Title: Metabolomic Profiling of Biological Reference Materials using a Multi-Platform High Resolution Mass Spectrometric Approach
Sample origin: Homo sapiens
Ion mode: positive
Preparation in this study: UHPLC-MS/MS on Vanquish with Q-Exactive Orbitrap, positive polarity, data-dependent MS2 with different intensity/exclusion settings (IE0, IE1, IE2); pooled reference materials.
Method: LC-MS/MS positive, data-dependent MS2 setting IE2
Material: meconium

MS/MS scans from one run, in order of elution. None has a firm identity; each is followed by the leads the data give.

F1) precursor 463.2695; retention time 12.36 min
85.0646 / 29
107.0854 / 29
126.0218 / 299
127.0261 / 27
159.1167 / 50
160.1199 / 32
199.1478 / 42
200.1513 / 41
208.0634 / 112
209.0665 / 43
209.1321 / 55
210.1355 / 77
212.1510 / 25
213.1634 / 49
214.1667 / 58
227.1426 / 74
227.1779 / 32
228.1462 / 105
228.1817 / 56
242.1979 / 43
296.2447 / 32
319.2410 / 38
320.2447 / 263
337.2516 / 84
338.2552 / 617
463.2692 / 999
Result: Best ion formula, uncertain: C26H39O7+. This scan alone may not settle the call. Some main peaks are unassigned, so the spectrum may be mixed.

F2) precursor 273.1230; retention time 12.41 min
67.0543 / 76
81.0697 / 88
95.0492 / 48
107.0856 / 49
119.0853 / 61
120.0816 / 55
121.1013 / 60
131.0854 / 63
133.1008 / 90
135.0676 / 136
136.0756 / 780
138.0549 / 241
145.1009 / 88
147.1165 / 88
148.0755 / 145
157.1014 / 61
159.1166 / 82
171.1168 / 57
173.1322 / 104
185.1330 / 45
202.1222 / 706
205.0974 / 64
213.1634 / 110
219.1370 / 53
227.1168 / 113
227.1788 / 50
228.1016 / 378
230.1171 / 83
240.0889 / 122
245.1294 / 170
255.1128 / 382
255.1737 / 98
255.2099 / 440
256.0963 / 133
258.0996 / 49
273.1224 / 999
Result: C15H17N2O3+; most likely C15H16N2O3 as [M+H]+. No structure assigned. Confidence 0.72.
Peaks: 273.1224: precursor; 256.0963: C15H14NO3+ (NH3 lost); 255.1128: C15H15N2O2+ (H2O lost); 240.0889: C14H12N2O2+•; 230.1171: C14H16NO2+ (HNCO lost); 228.1016: C14H14NO2+ (CH3NO lost); 227.1168: C14H15N2O+ (CH2O2 lost); 205.0974: C11H13N2O2+ (C4H4O lost); 202.1222: C13H16NO+ (C2HNO2 lost); 185.1330: C14H17+ (CN2O3 lost); 173.1322: C13H17+ (C2N2O3 lost); 171.1168: C13H15+ (C2H2N2O3 lost); 159.1166: C12H15+ (C3H2N2O3 lost); 157.1014: C12H13+ (C3H4N2O3 lost); 148.0755: C9H10NO+ (C6H7NO2 lost); 147.1165: C11H15+ (C4H2N2O3 lost); 145.1009: C11H13+ (C4H4N2O3 lost); 138.0549: C7H8NO2+ (C8H9NO lost); 136.0756: C8H10NO+ (C7H7NO2 lost); 135.0676: C8H9NO+•; 133.1008: C10H13+ (C5H4N2O3 lost); 131.0854: C10H11+ (C5H6N2O3 lost); 121.1013: C9H13+ (C6H4N2O3 lost); 119.0853: C9H11+ (C6H6N2O3 lost); 107.0856: C8H11+ (C7H6N2O3 lost); 95.0492: C6H7O+ (C9H10N2O2 lost); 81.0697: C6H9+ (C9H8N2O3 lost); 67.0543: C5H7+

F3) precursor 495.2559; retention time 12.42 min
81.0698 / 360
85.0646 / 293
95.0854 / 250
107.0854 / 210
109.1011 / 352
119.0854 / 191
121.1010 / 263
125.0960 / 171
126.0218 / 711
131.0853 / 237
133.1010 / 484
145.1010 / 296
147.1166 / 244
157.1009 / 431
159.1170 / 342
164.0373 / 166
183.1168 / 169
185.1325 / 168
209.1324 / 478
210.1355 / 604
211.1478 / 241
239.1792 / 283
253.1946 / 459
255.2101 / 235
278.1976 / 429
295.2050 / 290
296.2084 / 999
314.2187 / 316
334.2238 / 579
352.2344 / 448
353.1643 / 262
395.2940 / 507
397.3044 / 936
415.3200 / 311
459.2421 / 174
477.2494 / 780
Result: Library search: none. No confident formula. By mass alone: 159.1170 C12H15+, 157.1009 C12H13+, 147.1166 C11H15+, 145.1010 C11H13+, 133.1010 C10H13+, 131.0853 C10H11+, 125.0960 C8H13O+, 121.1010 C9H13+, 119.0854 C9H11+, 109.1011 C8H13+, 107.0854 C8H11+, 95.0854 C7H11+, 85.0646 C5H9O+, 81.0698 C6H9+.

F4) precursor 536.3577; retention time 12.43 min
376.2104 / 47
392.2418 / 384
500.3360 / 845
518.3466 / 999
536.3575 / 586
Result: C30H50NO7+; most likely C30H49NO7 as [M+H]+. No structure assigned. Confidence 0.75.
Ranked candidates for C30H49NO7 [M+H]+: Melearoride B, CCCC(O)CC1CCC(C)CCCCC(=O)N(C)C(Cc2ccc(OCC(O)C(C)(C)O)cc2)C(=O)O1: 0.35; CNCCC(C)C(C)C(O)C1OC2CC3(O)C4=CC(=O)C5CC(O)C(O)CC5(C)C4CCC3(C)C2C1(C)O: 0.08; other: 0.57
Peaks: 536.3575: precursor; 518.3466: C30H48NO6+ (H2O lost); 500.3360: C30H46NO5+ (2 H2O lost); 392.2418: C22H34NO5+ (C8H16O2 lost); 376.2104: C21H30NO5+ (C9H20O2 lost)

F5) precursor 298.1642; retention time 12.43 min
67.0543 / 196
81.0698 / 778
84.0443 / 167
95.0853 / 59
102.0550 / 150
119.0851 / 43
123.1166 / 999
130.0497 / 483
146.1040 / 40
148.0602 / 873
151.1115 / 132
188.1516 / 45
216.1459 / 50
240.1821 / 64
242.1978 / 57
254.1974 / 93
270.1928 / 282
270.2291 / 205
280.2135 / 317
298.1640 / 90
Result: C15H24NO5+; most likely C15H23NO5 as [M+H]+. No structure assigned. Confidence 0.84.
Peaks: 298.1640: precursor; 151.1115: C10H15O+ (C5H9NO4 lost); 148.0602: C5H10NO4+ (C10H14O lost); 130.0497: C5H8NO3+ (C10H16O2 lost); 123.1166: C9H15+ (C6H9NO5 lost); 119.0851: C9H11+ (C6H13NO5 lost); 102.0550: C4H8NO2+ (C11H16O3 lost); 95.0853: C7H11+; 84.0443: C4H6NO+; 81.0698: C6H9+; 67.0543: C5H7+

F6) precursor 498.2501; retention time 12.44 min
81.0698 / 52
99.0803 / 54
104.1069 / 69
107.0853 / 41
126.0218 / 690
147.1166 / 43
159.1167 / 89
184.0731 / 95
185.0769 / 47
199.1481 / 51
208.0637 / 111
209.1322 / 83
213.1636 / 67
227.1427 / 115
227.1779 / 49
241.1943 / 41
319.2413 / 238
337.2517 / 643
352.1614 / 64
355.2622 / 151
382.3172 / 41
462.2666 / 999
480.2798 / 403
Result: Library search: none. No confident formula. By mass alone: 159.1167 C12H15+, 104.1069 C5H14NO+, 99.0803 C6H11O+, 81.0698 C6H9+.

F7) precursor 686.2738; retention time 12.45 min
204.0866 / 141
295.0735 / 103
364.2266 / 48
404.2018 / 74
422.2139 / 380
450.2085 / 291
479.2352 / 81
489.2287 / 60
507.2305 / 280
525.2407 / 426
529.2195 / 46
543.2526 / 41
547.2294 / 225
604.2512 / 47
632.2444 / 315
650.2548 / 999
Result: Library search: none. No confident formula. Precursor loses 2 H2O to 650.2548, 3 H2O to 632.2444.

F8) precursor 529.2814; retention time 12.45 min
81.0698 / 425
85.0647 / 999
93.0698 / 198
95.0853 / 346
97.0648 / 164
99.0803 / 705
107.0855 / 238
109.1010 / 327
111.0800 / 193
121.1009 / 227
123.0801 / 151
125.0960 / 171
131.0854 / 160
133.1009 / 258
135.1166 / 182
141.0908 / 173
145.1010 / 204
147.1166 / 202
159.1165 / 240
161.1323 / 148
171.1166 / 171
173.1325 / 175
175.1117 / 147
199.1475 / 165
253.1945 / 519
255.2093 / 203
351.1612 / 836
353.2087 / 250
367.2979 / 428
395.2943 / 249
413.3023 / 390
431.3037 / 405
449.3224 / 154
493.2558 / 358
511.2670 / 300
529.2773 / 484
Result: Best ion formula, uncertain: C27H45O8S+. Confidence 0.59.
Peaks: 529.2773: precursor; 367.2979: C26H39O+ (CH6O7S lost); 351.1612: C19H27O4S+ (C8H18O4 lost); 253.1945: C19H25+; 199.1475: C15H19+; 175.1117: C12H15O+; 173.1325: C13H17+; 171.1166: C13H15+; 161.1323: C12H17+; 159.1165: C12H15+; 147.1166: C11H15+; 145.1010: C11H13+; 141.0908: C8H13O2+; 135.1166: C10H15+; 133.1009: C10H13+; 131.0854: C10H11+; 125.0960: C8H13O+; 123.0801: C8H11O+; 121.1009: C9H13+; 111.0800: C7H11O+; 109.1010: C8H13+; 107.0855: C8H11+; 99.0803: C6H11O+; 97.0648: C6H9O+; 95.0853: C7H11+; 93.0698: C7H9+; 85.0647: C5H9O+; 81.0698: C6H9+

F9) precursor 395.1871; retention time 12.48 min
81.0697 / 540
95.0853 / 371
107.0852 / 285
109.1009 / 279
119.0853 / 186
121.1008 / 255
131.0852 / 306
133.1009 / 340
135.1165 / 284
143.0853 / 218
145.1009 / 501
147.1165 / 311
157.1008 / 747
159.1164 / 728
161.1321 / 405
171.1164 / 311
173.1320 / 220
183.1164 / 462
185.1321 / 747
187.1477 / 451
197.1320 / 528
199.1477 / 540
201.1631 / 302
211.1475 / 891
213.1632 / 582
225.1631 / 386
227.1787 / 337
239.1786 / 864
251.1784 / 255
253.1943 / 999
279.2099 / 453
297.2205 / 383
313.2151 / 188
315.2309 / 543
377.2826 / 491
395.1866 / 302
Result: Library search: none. Ranked ion formulas (unconfirmed): C21H31O5S+, score 0.32. Precursor loses SO3 to 315.2309. By mass alone: 173.1320 C13H17+, 171.1164 C13H15+, 161.1321 C12H17+, 159.1164 C12H15+, 157.1008 C12H13+, 147.1165 C11H15+, 145.1009 C11H13+, 143.0853 C11H11+, 135.1165 C10H15+, 133.1009 C10H13+, 131.0852 C10H11+, 121.1008 C9H13+, 119.0853 C9H11+, 109.1009 C8H13+, 107.0852 C8H11+, 95.0853 C7H11+, 81.0697 C6H9+.

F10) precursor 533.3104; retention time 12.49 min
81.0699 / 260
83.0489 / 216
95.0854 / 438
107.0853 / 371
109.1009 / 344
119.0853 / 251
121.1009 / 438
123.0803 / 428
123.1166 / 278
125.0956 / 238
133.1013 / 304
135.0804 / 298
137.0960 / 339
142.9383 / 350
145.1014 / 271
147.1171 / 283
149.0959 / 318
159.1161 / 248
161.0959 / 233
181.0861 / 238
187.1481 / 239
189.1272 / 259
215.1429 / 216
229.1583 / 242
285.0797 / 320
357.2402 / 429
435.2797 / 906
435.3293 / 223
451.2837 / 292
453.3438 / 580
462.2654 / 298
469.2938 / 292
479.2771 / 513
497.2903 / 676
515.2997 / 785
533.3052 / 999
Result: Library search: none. No confident formula. Precursor loses H2O to 515.2997, 2 H2O to 497.2903, CH2O2 + H2O to 469.2938, HPO3 to 453.3438. By mass alone: 159.1161 C12H15+, 149.0959 C10H13O+, 147.1171 C11H15+, 145.1014 C11H13+, 137.0960 C9H13O+, 135.0804 C9H11O+, 133.1013 C10H13+, 125.0956 C8H13O+, 123.1166 C9H15+, 123.0803 C8H11O+, 121.1009 C9H13+, 119.0853 C9H11+, 109.1009 C8H13+, 107.0853 C8H11+, 95.0854 C7H11+, 83.0489 C5H7O+, 81.0699 C6H9+.

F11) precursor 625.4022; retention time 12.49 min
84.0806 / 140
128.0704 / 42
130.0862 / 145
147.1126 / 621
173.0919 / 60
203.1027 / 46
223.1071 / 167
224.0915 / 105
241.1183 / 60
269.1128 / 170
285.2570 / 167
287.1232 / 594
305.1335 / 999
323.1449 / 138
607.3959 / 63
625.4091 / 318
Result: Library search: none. No confident formula. By mass alone: 173.0919 C7H13N2O3+, 147.1126 C6H15N2O2+, 130.0862 C6H12NO2+, 84.0806 C5H10N+.

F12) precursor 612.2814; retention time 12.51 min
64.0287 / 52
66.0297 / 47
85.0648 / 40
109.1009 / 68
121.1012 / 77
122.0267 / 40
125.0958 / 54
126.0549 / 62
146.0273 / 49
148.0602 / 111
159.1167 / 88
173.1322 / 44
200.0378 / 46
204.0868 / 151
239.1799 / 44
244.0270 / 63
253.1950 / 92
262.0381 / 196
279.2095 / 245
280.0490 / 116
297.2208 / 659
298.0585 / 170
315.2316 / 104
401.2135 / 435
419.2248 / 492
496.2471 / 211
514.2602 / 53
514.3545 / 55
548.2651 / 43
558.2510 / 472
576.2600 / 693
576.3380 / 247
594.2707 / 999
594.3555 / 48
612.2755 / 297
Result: Best ion formula, uncertain: C30H46NO10S+. Confidence 0.76.
Peaks: 594.2707: C30H44NO9S+ (H2O lost); 576.2600: C30H42NO8S+ (2 H2O lost); 558.2510: C30H40NO7S+ (3 H2O lost); 548.2651: C29H42NO7S+ (CH2O2 + H2O lost); 514.2602: C29H40NO5S+ (CH6O5 lost); 496.2471: C26H40O7S+•; 419.2248: C24H35O4S+ (C6H11NO6 lost); 401.2135: C24H33O3S+; 315.2316: C21H31O2+; 298.0585: C9H16NO8S+; 297.2208: C21H29O+; 280.0490: C9H14NO7S+; 279.2095: C21H27+; 262.0381: C9H12NO6S+; 253.1950: C19H25+; 244.0270: C9H10NO5S+; 239.1799: C18H23+; 204.0868: C8H14NO5+; 200.0378: C8H10NO3S+; 173.1322: C13H17+; 159.1167: C12H15+; 148.0602: C5H10NO4+; 146.0273: C5H8NO2S+; 126.0549: C6H8NO2+; 125.0958: C8H13O+; 122.0267: C3H8NO2S+; 121.1012: C9H13+; 109.1009: C8H13+; 85.0648: C5H9O+

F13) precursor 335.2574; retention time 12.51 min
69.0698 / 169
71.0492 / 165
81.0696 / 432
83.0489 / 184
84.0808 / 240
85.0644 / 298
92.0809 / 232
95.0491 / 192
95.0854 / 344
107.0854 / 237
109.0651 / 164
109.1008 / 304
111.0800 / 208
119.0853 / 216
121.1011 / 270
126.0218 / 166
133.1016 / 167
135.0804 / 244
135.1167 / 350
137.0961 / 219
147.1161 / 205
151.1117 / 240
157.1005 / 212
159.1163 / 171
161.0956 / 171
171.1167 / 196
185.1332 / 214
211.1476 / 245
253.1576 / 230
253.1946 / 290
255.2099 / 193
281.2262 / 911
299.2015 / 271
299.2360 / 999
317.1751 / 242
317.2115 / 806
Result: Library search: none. No confident formula. Precursor loses 2 H2O to 299.2360, 3 H2O to 281.2262. By mass alone: 159.1163 C12H15+, 151.1117 C10H15O+, 147.1161 C11H15+, 137.0961 C9H13O+, 135.1167 C10H15+, 135.0804 C9H11O+, 133.1016 C10H13+, 121.1011 C9H13+, 119.0853 C9H11+, 111.0800 C7H11O+, 109.1008 C8H13+, 109.0651 C7H9O+, 107.0854 C8H11+, 95.0854 C7H11+, 95.0491 C6H7O+, 85.0644 C5H9O+, 84.0808 C5H10N+, 83.0489 C5H7O+, 81.0696 C6H9+, 71.0492 C4H7O+, 69.0698 C5H9+. Possible markers: 84.0808 (lysine or pipecolate immonium).

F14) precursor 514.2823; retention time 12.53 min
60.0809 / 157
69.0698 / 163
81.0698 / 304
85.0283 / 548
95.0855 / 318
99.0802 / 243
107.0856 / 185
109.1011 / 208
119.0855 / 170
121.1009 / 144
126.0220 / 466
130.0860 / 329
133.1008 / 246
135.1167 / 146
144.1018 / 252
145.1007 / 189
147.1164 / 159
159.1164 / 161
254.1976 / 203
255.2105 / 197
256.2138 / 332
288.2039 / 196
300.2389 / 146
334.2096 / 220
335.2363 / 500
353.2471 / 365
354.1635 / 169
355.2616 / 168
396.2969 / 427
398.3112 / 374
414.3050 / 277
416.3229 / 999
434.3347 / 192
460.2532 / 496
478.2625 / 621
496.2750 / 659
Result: Best ion formula, uncertain: C26H44NO7S+. Confidence 0.82.
Ranked candidates for C26H43NO7S [M+H]+: 7-oxo-taurodeoxycholate, CC(CCC(=O)NCCS(=O)(=O)O)C1CCC2C3C(=O)CC4CC(O)CCC4(C)C3CC(O)C12C: 0.20; CC(CCC(=O)C(CN)S(=O)(=O)O)C1CCC2C3C(=O)CC4CC(O)CCC4(C)C3CC(O)C12C: 0.03; other: 0.77
Peaks: 478.2625: C26H40NO5S+ (2 H2O lost); 355.2616: C24H35O2+ (C2H9NO5S lost); 353.2471: C24H33O2+ (C2H11NO5S lost); 335.2363: C24H31O+ (C2H13NO6S lost); 255.2105: C19H27+; 159.1164: C12H15+; 147.1164: C11H15+; 145.1007: C11H13+; 144.1018: C7H14NO2+; 135.1167: C10H15+; 133.1008: C10H13+; 130.0860: C6H12NO2+; 126.0220: C2H8NO3S+; 121.1009: C9H13+; 119.0855: C9H11+; 109.1011: C8H13+; 107.0856: C8H11+; 99.0802: C6H11O+; 95.0855: C7H11+; 85.0283: C4H5O2+; 81.0698: C6H9+; 69.0698: C5H9+; 60.0809: C3H10N+

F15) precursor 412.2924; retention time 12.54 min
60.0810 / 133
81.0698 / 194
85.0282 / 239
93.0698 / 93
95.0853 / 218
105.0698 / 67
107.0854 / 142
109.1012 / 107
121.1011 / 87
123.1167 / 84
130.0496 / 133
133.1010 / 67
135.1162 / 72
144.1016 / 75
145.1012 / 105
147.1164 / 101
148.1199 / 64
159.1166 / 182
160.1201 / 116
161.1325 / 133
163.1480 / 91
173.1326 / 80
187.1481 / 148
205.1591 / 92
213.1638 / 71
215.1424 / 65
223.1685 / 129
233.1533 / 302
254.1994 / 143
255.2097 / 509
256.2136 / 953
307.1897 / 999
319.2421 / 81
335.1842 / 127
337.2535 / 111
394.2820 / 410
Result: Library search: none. Ranked ion formulas (unconfirmed): C23H39N3NaO2+, score 0.11. Precursor loses H2O to 394.2820. By mass alone: 173.1326 C13H17+, 163.1480 C12H19+, 161.1325 C12H17+, 159.1166 C12H15+, 147.1164 C11H15+, 145.1012 C11H13+, 144.1016 C7H14NO2+, 135.1162 C10H15+, 133.1010 C10H13+, 130.0496 C5H8NO3+, 123.1167 C9H15+, 121.1011 C9H13+, 109.1012 C8H13+, 107.0854 C8H11+, 105.0698 C8H9+, 95.0853 C7H11+, 93.0698 C7H9+, 85.0282 C4H5O2+, 81.0698 C6H9+, 60.0810 C3H10N+. Possible markers: 85.0282 (the acylcarnitine marker).
